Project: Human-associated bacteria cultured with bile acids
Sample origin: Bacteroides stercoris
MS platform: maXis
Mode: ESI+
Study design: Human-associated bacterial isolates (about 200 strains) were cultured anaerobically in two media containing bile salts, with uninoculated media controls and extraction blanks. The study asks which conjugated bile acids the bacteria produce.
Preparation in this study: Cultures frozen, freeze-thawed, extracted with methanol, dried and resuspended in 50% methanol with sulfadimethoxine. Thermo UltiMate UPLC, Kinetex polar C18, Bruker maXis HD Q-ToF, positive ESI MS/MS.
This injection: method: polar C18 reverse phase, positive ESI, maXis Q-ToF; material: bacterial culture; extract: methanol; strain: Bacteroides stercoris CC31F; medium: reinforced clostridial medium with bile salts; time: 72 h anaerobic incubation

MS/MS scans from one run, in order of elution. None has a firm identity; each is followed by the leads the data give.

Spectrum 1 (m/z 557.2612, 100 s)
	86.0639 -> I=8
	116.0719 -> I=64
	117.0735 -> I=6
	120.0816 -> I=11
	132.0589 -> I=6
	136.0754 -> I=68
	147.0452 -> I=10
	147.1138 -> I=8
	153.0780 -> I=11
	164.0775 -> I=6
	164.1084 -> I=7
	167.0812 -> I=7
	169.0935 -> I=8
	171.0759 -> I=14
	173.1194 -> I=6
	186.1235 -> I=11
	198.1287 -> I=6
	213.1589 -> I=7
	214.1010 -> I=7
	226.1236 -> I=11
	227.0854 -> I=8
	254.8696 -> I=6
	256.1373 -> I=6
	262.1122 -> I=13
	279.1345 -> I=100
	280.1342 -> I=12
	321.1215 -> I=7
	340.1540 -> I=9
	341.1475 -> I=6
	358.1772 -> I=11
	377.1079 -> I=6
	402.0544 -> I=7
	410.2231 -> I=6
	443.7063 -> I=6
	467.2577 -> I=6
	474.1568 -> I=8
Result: [2M+H]+ of C14H18N2O4; probably tyrosyl-proline, NC(Cc1ccc(O)cc1)C(=O)N1CCCC1C(=O)O or a near isomer. Class: Carboxylic acids and derivatives. Another ion of the same compound would help confirm this.

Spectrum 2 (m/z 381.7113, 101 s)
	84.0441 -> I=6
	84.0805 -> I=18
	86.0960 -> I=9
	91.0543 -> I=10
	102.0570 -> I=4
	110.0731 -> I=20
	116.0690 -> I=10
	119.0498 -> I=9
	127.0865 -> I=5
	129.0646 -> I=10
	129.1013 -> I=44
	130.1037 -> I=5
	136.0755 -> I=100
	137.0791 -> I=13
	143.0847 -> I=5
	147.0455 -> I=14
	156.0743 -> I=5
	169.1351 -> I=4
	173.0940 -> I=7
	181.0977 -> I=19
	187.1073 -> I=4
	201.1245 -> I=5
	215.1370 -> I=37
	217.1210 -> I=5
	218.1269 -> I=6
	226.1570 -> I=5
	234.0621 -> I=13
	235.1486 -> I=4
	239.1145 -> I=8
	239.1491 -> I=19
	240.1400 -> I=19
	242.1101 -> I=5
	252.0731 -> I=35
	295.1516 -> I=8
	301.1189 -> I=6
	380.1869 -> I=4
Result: By mass alone: 91.0543 C7H7+, 86.0960 C5H12N+, 84.0805 C5H10N+. Often a marker: 84.0805 (lysine or pipecolate immonium); isomers are possible.

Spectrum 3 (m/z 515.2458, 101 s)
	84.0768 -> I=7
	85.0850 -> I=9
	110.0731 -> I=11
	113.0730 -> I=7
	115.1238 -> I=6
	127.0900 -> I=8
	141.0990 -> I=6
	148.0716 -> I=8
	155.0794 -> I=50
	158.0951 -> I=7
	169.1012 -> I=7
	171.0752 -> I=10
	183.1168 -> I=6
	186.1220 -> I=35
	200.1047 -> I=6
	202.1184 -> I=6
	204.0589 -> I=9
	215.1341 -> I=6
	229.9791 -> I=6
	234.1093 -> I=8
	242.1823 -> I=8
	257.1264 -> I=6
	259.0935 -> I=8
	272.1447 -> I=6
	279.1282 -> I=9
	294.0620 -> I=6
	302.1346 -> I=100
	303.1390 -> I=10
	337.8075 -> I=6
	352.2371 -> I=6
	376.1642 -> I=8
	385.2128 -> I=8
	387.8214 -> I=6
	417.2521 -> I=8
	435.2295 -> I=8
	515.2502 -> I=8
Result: Best ion formula, uncertain: C21H35N6O9+. A better scan would help confirm this.
Chance of each structure for C21H34N6O9 [M+H]+: CC(C)C(NC(=O)C(N)CC(N)=O)C(=O)N1CCCC1C(=O)NCC(=O)NC(CCC(=O)O)C(=O)O (in silico), p=13% | not listed, p=87%

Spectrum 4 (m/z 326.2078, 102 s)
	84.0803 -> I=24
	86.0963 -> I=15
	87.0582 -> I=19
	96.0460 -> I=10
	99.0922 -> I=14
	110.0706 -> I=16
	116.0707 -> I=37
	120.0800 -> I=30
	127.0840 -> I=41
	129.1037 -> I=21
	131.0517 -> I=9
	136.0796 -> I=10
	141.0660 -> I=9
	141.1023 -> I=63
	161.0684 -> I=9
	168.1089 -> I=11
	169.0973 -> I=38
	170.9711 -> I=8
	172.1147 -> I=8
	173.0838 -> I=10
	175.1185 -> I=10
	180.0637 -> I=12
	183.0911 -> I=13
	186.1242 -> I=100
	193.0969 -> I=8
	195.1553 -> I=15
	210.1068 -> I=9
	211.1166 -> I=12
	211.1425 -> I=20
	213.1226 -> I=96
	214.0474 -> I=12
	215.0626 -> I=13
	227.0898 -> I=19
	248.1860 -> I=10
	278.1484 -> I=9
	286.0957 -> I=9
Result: Ion C16H28N3O4+, likely [M+H]+ of C16H27N3O4; structure open. A better scan would help confirm this.
Chance of each structure for C16H27N3O4 [M+H]+: Ile-Pro-Pro, CCC(C)C(N)C(=O)N1CCCC1C(=O)N1CCCC1C(=O)O, p=29% | Leu-Pro-Pro, CC(C)CC(N)C(=O)N1CCCC1C(=O)N1CCCC1C(=O)O, p=25% | not listed, p=46%

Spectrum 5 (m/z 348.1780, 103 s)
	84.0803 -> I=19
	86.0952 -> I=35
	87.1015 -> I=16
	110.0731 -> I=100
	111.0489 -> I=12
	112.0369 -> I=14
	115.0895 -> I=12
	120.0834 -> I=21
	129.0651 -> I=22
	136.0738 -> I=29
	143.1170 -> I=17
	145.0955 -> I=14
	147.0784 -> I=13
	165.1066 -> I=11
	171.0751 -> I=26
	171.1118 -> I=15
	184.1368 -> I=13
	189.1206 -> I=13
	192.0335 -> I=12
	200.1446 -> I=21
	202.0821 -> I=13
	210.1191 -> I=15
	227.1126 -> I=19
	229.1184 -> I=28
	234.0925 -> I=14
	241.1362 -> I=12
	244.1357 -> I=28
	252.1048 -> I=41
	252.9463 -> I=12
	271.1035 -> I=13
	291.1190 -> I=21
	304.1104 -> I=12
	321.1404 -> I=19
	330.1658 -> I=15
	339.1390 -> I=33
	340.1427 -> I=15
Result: Best ion formula, uncertain: C14H26N3O7+. A better scan would help confirm this.

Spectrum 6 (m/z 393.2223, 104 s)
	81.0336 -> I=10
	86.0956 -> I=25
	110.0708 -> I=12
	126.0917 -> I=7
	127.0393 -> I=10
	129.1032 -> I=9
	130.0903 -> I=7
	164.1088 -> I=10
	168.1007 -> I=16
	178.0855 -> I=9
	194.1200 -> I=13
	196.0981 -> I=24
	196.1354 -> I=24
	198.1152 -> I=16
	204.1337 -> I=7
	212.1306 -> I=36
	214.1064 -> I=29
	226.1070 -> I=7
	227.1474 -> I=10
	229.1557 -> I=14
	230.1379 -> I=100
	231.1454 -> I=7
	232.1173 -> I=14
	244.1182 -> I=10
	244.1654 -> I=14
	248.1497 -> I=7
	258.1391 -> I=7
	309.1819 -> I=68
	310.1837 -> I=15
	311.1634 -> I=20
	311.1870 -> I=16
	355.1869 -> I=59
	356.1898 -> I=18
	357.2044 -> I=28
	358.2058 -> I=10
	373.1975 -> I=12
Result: Ion C17H33N2O8+, likely [M+H]+ of C17H32N2O8; structure open.

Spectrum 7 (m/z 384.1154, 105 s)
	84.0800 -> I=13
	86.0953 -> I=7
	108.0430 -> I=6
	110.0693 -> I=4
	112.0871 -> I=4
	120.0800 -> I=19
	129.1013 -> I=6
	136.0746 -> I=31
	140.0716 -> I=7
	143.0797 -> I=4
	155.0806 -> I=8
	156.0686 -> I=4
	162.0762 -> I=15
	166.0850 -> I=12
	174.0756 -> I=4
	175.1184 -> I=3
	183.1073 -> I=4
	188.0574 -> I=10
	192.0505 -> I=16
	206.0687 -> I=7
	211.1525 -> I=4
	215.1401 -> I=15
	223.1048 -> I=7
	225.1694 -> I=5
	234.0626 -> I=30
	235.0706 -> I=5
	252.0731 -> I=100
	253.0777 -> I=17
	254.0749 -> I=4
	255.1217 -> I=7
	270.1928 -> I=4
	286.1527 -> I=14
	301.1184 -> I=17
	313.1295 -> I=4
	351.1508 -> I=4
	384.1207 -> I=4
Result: Fragment formulas: 252.0731 C9H10N5O4+, 234.0626 C9H8N5O3+, 162.0762 C6H12NO4+, 120.0800 C8H10N+. Likely S-N6-succinyladenosine, O=C(O)CC(Nc1ncnc2c1ncn2C1OC(CO)C(O)C1O)C(=O)O (C14H17N5O8, [M+H]+).
Chance of each structure for C14H17N5O8 [M+H]+: S-N6-succinyladenosine, O=C(O)CC(Nc1ncnc2c1ncn2C1OC(CO)C(O)C1O)C(=O)O, p=87% | not listed, p=13%

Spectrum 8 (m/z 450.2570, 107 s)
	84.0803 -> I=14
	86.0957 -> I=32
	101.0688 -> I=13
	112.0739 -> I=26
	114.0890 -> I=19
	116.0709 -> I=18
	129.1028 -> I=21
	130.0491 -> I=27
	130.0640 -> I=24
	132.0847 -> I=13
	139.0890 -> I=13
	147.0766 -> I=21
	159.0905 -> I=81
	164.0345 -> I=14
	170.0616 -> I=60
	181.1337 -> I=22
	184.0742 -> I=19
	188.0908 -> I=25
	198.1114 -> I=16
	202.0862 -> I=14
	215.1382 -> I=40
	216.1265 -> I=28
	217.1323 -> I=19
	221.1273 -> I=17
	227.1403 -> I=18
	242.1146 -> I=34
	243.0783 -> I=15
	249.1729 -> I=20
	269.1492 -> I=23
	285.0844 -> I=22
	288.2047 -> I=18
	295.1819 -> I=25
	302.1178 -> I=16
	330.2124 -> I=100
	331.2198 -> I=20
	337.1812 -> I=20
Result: Neutral losses: C6H10O5 to 288.2047. By mass alone: 130.0491 C5H8NO3+, 129.1028 C6H13N2O+, 86.0957 C5H12N+.

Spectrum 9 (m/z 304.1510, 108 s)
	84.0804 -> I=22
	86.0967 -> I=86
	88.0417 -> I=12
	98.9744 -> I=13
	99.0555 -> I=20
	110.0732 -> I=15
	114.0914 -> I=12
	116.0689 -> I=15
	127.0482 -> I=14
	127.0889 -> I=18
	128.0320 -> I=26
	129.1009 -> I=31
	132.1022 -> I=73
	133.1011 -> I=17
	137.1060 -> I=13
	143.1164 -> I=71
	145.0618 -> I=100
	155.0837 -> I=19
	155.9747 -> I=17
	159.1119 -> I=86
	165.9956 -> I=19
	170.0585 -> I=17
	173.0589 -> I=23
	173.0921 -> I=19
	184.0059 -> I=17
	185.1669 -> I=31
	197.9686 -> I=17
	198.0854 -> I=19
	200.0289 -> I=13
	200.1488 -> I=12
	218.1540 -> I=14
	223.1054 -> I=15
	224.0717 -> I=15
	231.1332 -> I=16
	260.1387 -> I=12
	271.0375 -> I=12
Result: Ion formula C12H22N3O6+; adduct and structure open. A better scan would help confirm this.

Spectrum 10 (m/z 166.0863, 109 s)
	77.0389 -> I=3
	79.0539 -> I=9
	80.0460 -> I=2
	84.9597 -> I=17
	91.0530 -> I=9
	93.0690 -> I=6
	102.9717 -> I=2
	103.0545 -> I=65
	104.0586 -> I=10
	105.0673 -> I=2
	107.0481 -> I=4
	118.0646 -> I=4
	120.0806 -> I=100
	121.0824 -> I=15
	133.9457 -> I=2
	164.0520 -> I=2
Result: Likely Phenylalanine, NC(Cc1ccccc1)C(=O)O (C9H11NO2, [M+H]+). Class: Carboxylic acids and derivatives. A better scan would help confirm this.
Chance of each structure for C9H11NO2 [M+H]+: Phenylalanine, NC(Cc1ccccc1)C(=O)O, p=85% | not listed, p=15%

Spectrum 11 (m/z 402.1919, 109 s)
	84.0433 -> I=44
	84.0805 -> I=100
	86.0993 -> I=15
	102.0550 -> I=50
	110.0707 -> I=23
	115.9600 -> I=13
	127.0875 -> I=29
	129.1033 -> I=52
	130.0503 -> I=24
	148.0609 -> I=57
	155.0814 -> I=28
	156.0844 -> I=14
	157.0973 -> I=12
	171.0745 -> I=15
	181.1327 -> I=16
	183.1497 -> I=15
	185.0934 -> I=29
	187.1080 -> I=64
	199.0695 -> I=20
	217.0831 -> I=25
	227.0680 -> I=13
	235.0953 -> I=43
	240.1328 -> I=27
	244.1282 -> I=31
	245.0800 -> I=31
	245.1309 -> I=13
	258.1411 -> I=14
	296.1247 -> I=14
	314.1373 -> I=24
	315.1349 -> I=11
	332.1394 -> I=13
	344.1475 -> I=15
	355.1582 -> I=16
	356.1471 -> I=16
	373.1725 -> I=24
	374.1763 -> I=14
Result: By mass alone: 127.0875 C6H11N2O+, 102.0550 C4H8NO2+, 84.0805 C5H10N+. Often a marker: 84.0805 (lysine or pipecolate immonium); isomers are possible.

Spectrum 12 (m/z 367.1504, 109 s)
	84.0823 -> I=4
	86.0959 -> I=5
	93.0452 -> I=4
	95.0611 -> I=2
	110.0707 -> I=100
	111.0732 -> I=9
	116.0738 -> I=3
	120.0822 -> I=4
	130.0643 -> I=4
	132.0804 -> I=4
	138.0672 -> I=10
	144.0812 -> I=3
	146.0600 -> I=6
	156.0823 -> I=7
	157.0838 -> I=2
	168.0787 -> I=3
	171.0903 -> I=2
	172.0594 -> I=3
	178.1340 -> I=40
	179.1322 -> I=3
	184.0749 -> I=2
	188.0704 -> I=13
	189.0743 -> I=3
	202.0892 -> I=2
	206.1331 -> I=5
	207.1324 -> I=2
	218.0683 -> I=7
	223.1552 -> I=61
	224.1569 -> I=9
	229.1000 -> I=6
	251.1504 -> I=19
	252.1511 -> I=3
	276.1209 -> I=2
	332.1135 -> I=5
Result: Ion formula C17H23N2O7+; adduct and structure open. A better scan would help confirm this.

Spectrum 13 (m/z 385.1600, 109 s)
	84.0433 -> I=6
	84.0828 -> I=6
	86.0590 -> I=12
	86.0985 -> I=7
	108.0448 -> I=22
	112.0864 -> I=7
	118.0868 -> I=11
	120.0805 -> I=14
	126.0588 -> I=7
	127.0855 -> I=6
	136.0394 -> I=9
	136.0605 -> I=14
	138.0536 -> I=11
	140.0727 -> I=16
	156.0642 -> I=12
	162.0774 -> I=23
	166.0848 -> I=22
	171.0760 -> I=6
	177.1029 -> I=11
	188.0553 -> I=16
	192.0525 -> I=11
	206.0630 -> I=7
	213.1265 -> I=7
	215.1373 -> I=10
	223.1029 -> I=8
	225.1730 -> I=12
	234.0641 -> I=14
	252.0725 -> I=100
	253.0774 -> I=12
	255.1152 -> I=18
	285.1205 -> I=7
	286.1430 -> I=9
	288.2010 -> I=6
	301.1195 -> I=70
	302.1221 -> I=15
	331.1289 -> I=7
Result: Peaks explained: 301.1195 C16H17N2O4+, 252.0725 C8H14NO8+. Ion C17H25N2O8+, likely [M+H]+ of C17H24N2O8; structure open.
Chance of each structure for C17H24N2O8 [M+H]+: O=C(CNCC(=O)C(O)C(O)C(O)CO)NC(Cc1ccccc1)C(=O)O (in silico), p=17% | not listed, p=83%

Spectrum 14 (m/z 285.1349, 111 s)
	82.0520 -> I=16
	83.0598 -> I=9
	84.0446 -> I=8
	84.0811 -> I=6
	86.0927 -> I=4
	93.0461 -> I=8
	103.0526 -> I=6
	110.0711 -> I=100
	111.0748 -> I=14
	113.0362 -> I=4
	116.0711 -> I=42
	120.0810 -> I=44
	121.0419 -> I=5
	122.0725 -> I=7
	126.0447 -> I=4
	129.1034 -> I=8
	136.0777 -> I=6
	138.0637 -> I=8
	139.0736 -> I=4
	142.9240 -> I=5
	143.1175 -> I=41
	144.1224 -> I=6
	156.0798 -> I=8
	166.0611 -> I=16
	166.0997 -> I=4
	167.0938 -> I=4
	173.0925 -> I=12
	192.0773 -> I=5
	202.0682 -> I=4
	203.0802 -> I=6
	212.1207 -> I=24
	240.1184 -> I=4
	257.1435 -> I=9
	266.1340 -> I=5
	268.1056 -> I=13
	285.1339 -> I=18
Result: Assigned ions: 120.0810 C8H10N+, 116.0711 C5H10NO2+, 110.0711 C5H8N3+. [M+H]+ of C15H16N4O2; a weak lead is CYCLO(-HIS-PHE), O=C1NC(Cc2cnc[nH]2)C(=O)NC1Cc1ccccc1 or something close to it. Class: Carboxylic acids and derivatives.
Chance of each structure for C15H16N4O2 [M+H]+: CYCLO(-HIS-PHE), O=C1NC(Cc2cnc[nH]2)C(=O)NC1Cc1ccccc1, p=60% | not listed, p=40%

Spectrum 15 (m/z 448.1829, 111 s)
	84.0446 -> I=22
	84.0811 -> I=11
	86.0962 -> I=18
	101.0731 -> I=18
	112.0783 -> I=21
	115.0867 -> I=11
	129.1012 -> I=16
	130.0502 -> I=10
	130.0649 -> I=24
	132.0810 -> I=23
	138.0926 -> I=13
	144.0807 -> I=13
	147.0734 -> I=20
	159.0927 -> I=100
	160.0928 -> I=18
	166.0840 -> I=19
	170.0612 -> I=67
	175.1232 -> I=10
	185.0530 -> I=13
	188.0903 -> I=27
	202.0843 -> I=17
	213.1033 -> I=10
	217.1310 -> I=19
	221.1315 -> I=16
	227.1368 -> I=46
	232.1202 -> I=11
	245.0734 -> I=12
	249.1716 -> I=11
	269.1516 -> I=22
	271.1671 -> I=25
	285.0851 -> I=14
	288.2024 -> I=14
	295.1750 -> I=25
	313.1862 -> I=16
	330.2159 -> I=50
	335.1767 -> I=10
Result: Best ion formula, uncertain: C20H26N5O7+. A better scan would help confirm this.
Chance of each structure for C20H25N5O7 [M+H]+: NC(=O)CCC(NC(=O)C(CC(=O)O)NC(=O)C(N)Cc1c[nH]c2ccccc12)C(=O)O, p=15% | NC(=O)CC(NC(=O)C(CCC(=O)O)NC(=O)C(N)Cc1c[nH]c2ccccc12)C(=O)O, p=4% | NC(=O)CCC(NC(=O)C(Cc1c[nH]c2ccccc12)NC(=O)C(N)CC(=O)O)C(=O)O, p=4% | not listed, p=77%
